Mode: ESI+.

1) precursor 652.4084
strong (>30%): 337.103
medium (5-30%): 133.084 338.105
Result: Best ion formula, uncertain: C28H62NO15+. A better scan would help confirm this. Retention time: 3.5 min.

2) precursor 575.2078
strong (>30%): 575.207 [precursor]
medium (5-30%): 249.111 261.110 265.138 337.103 [C18H18NaO5+] 365.134 [C20H22NaO5+] 572.320
weak (<5%): 149.060 [C9H9O2+] 167.069 181.048 250.115 338.108 366.133 495.154
Result: [M+Na]+ of C27H36O12; probably Lyoniside, COc1cc(C2c3c(cc(OC)c(O)c3OC)CC(CO)C2COC2OCC(O)C(O)C2O)cc(OC)c1O or a near isomer. A better scan would help confirm this. Estimated probability 0.74. Retention time: 3.3 min.
Structure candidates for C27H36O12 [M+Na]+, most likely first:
- 0.23 Lyoniside, COc1cc(C2c3c(cc(OC)c(O)c3OC)CC(CO)C2COC2OCC(O)C(O)C2O)cc(OC)c1O
- 0.04 COc1cc(C2c3c(cc(OC)c(OC4OCC(O)C(O)C4O)c3OC)CC(CO)C2CO)cc(OC)c1O
- 0.73 something else

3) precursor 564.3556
strong (>30%): 89.061 [C4H9O2+ (piece *CCOCCO)] 133.086 [C6H13O3+ (piece *CCOCCOCCO)] 177.112 [C8H17O4+ (piece *CCOCCOCCOCCO)] 249.110 [C14H17O4+] 267.155 337.102 [C9H21O13+] 547.326
medium (5-30%): 221.135 [C17H17+] 251.124 307.144 321.123 323.149 338.108 548.325 [C23H50NO13+ (CH4 lost)]
Result: Likely dodecaethylene glycol, OCCOCCOCCOCCOCCOCCOCCOCCOCCOCCOCCOCCO (C24H50O13, [M+NH4]+). Class: Organooxygen compounds. Estimated probability 0.83. Retention time: 3.3 min.
Structure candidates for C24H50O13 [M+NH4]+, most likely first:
- 0.83 dodecaethylene glycol, OCCOCCOCCOCCOCCOCCOCCOCCOCCOCCOCCOCCO
- 0.17 something else

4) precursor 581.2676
strong (>30%): 267.155 [C13H24NaO4+] 337.102 [C18H18NaO5+]
medium (5-30%): 265.138 [C13H22NaO4+] 268.157 338.107
weak (<5%): 265.100
Result: Best ion formula, uncertain: C31H42NaO9+. A better scan would help confirm this. Estimated probability 0.73. Retention time: 3.2 min.

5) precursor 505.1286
strong (>30%): 505.130 [precursor]
medium (5-30%): 162.028 181.049 220.035 249.110 251.126 261.112 265.139 267.154 337.103 [C18H18NaO5+] 365.084 495.145
weak (<5%): 123.039 293.128
Result: The ion is C22H26NaO12+. Class: Tannins. A better scan would help confirm this. Estimated probability 0.97. Retention time: 3.3 min.

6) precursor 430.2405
strong (>30%): 159.065 [C7H11O4+ (piece *CCOC(=O)CCC(=O)OC)] 216.122 [C10H18NO4+]
medium (5-30%): 102.091 [C5H12NO+] 115.039 [C5H7O3+ (piece *C(=O)CCC(=O)OC)] 123.116 [C9H15+] 217.125 242.136 301.128 [C14H21O7+] 430.237
Result: Likely COC(=O)CCC(=O)OCCN1C(C)(C)CC(OC(=O)CCC(=O)OC)CC1(C)C (C21H35NO8, [M+H]+). Class: Carboxylic acids and derivatives. Estimated probability 0.77. Retention time: 3.4 min.
Structure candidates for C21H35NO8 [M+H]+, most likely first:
- 0.77 COC(=O)CCC(=O)OCCN1C(C)(C)CC(OC(=O)CCC(=O)OC)CC1(C)C
- 0.23 something else

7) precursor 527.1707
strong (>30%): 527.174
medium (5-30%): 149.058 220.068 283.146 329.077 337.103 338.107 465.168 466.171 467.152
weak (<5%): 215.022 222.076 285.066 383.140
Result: The ion is C22H32NaO13+. A better scan would help confirm this. Retention time: 2.8 min.

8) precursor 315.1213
strong (>30%): 105.034 [C7H5O+] 149.059 [C9H9O2+]
medium (5-30%): 150.063
Result: [M+H]+ of C18H18O5; best candidate, uncertain: Diethylene glycol dibenzoate, O=C(OCCOCCOC(=O)c1ccccc1)c1ccccc1. A better scan would help confirm this. Estimated probability 0.65. Retention time: 3.2 min.
Structure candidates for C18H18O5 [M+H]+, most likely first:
- 0.65 Diethylene glycol dibenzoate, O=C(OCCOCCOC(=O)c1ccccc1)c1ccccc1
- 0.35 something else

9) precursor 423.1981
strong (>30%): 167.069 [C9H11O3+]
medium (5-30%): 161.059 [C10H9O2+] 168.073 193.085 [C11H13O3+]
weak (<5%): 145.065 [C10H9O+] 163.071 181.085 [C10H13O3+]
Result: [M+H]+ of C22H30O8; best candidate, uncertain: 5,5'-Dimethoxysecoisolariciresinol, COc1cc(CC(CO)C(CO)Cc2cc(OC)c(O)c(OC)c2)cc(OC)c1O. Estimated probability 0.57. Retention time: 3.5 min.
Structure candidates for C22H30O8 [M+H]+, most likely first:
- 0.57 5,5'-Dimethoxysecoisolariciresinol, COc1cc(CC(CO)C(CO)Cc2cc(OC)c(O)c(OC)c2)cc(OC)c1O
- 0.04 COc1cc(CC(O)C(O)CC(O)CCc2cc(OC)c(O)c(OC)c2)ccc1O
- 0.39 something else

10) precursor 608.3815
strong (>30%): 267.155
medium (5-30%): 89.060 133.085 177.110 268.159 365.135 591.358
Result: Best ion formula, uncertain: C26H58NO14+. Some main peaks are unassigned, so the spectrum may be mixed. Retention time: 3.4 min.

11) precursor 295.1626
strong (>30%): 139.049 [C6H7N2O2+]
medium (5-30%): 121.039 [C6H5N2O+] 139.112 [C9H15O+] 140.053 295.163 [precursor]
weak (<5%): 215.019 293.143
Result: Likely formula C15H22N2O4 ([M+H]+, ion C15H23N2O4+). A better scan would help confirm this. Estimated probability 0.72. Retention time: 3.3 min.

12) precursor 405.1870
strong (>30%): 167.069 [C9H11O3+]
medium (5-30%): 105.034 [C7H5O+] 133.061 149.058 [C9H9O2+] 151.039 [C8H7O3+] 161.063 163.075 [C10H11O2+] 168.072 181.047 193.086 [C11H13O3+] 219.095 233.073 263.070 265.080
Result: Likely formula C22H28O7 ([M+H]+, ion C22H29O7+). Estimated probability 0.72. Retention time: 3.5 min.
Structure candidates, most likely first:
- 0.30 COc1cc(CCC(=O)CC(O)CCc2cc(OC)c(O)c(OC)c2)ccc1O as [M+H]+
- 0.09 COc1cc(CCC2CC(O)CC(c3cc(OC)c(O)c(OC)c3)O2)ccc1O as [M+H]+
- 0.04 5,5'-Dimethoxysecoisolariciresinol, COc1cc(CC(CO)C(CO)Cc2cc(OC)c(O)c(OC)c2)cc(OC)c1O as [M+H-H2O]+
- 0.57 something else

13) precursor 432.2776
strong (>30%): 89.060 [C4H9O2+ (piece *CCOCCO)] 133.085 [C6H13O3+ (piece *CCOCCOCCO)] 177.109
medium (5-30%): 105.033 [C7H5O+] 151.045 203.062 221.076 225.108 231.053 249.066 285.068 415.252 [C18H39O10+ (NH3 lost)]
Result: Likely Nonaethylene glycol, OCCOCCOCCOCCOCCOCCOCCOCCOCCO (C18H38O10, [M+NH4]+). Class: Organooxygen compounds. Estimated probability 0.84. Retention time: 3.0 min.
Structure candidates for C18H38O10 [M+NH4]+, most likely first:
- 0.84 Nonaethylene glycol, OCCOCCOCCOCCOCCOCCOCCOCCOCCO
- 0.16 something else

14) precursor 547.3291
strong (>30%): 337.102 [C9H21O13+]
medium (5-30%): 89.060 [C4H9O2+ (piece *CCOCCO)] 133.085 [C6H13O3+ (piece *CCOCCOCCO)] 177.109 181.050 [C9H9O4+] 233.078 249.110 [C14H17O4+] 267.154 307.151 319.103 338.107 545.192 545.261
weak (<5%): 134.088
Result: Likely dodecaethylene glycol, OCCOCCOCCOCCOCCOCCOCCOCCOCCOCCOCCOCCO (C24H50O13, [M+H]+). Class: Organooxygen compounds. A better scan would help confirm this. Estimated probability 0.71. Retention time: 3.3 min.
Structure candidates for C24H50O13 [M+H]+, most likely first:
- 0.71 dodecaethylene glycol, OCCOCCOCCOCCOCCOCCOCCOCCOCCOCCOCCOCCO
- 0.29 something else

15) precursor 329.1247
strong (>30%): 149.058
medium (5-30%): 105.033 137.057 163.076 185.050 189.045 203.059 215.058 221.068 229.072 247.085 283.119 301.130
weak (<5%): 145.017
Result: Precursor loses CO to 301.130, CH2O2 to 283.119. Ranked ion formulas (unconfirmed): C16H17N4O4+, score 0.50. If right, neutral C16H16N4O4, [M+H]+. Assuming C16H17N4O4+: fragment formulas: 301.130 C15H17N4O3+, 283.119 C15H15N4O2+, 229.072 C11H9N4O2+, 221.068 C9H9N4O3+, 215.058 C10H7N4O2+, 163.076 C10H11O2+, 137.057 C3H9N2O4+, 105.033 C7H5O+. Retention time: 3.4 min.

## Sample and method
Source: Homo sapiens
Acquired on: maXis
Preparation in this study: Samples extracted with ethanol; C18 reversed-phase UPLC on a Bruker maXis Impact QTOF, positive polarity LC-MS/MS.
Sample metadata: method: C18 RP-UPLC maXis Impact positive mode; material: skin swab; clinical group: healthy late preterm infant
MassIVE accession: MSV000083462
